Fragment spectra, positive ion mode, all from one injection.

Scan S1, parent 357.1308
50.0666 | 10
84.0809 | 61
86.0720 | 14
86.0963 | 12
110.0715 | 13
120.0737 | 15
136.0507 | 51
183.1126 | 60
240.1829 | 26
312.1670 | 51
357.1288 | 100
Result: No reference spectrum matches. No confident formula. By mass alone: 86.0963 C5H12N+, 84.0809 C5H10N+. Often a marker: 86.0963 (leucine or isoleucine immonium), 84.0809 (lysine or pipecolate immonium); isomers are possible. tR 139 s.

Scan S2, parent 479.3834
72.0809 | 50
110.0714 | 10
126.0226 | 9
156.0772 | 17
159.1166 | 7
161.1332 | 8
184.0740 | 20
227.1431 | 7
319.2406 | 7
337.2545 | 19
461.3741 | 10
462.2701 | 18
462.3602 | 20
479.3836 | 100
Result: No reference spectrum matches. No confident formula. Losses from the precursor: H2O to 461.3741. By mass alone: 159.1166 C12H15+, 72.0809 C4H10N+. tR 220 s.

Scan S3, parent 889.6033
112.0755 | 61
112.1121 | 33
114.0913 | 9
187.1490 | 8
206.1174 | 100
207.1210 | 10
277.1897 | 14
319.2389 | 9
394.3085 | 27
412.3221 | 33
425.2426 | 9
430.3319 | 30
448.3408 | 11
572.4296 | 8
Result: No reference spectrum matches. No confident formula. By mass alone: 114.0913 C6H12NO+, 112.1121 C7H14N+, 112.0755 C6H10NO+. tR 273 s.

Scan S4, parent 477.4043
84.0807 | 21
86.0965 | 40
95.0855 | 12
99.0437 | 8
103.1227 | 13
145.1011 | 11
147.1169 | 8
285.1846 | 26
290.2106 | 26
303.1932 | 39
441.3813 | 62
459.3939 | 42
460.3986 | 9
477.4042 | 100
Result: Ion C29H53N2O3+, likely [M+H]+ of C29H52N2O3; structure open. Likely class: Steroids and steroid derivatives. tR 279 s.
Chance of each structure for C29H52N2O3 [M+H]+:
CC(CCC(=O)NCCCCCN)C1CCC2C3C(O)CC4CCCCC4(C)C3CC(O)C12C (in silico): 0.07
CC(CCC(=O)NCCCCCN)C1CCC2C3CC(O)C4CC(O)CCC4(C)C3CCC12C (in silico): 0.05
other: 0.88

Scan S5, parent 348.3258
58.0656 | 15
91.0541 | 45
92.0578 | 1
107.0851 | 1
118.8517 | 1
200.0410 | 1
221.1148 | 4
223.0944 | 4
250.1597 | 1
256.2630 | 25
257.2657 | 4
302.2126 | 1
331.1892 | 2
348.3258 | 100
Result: Ion C23H42NO+, likely [M]+ of C23H42NO; structure open. Likely class: Benzene and substituted derivatives. tR 310 s.
Chance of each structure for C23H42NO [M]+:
CCCCCCCCCCCCC(O)C[N+](C)(C)Cc1ccccc1 (in silico): 0.16
other: 0.84

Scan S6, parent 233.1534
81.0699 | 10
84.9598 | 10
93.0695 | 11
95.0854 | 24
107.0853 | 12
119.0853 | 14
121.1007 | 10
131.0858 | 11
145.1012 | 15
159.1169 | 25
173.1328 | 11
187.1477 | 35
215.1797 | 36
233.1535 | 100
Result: Main product ions: 187.1477 C14H19+, 159.1169 C12H15+. Composition C15H21O2+; not identified further. Likely class: Prenol lipids. tR 362 s.
Chance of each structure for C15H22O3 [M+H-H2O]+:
Hydroxyvalerenic Acid, CC(=CC1CCC(C)C2C1=C(C)CC2O)C(=O)O: 0.07
CC1=CCC2C(=C(C)C(=O)O)CCC2(C)C(O)C1: 0.03
other: 0.90

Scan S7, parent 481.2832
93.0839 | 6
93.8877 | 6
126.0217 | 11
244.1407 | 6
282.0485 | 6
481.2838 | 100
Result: Composition C28H43NaO3P+; not identified further. Another ion of the same compound would help confirm this. tR 548 s.

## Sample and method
Source: Mus musculus
MS platform: Q Exactive
Treatment: BBS (control)
Method: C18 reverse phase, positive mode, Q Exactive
Material: stool
Extract: methanol-water (1:1)
Time: pre sleep deprivation
Sleep: ad libitum
Latitude and longitude as deposited: 42.06 N, 87.67 W
Strain: C57BL/6N
Dataset: ONR Primary - Stool
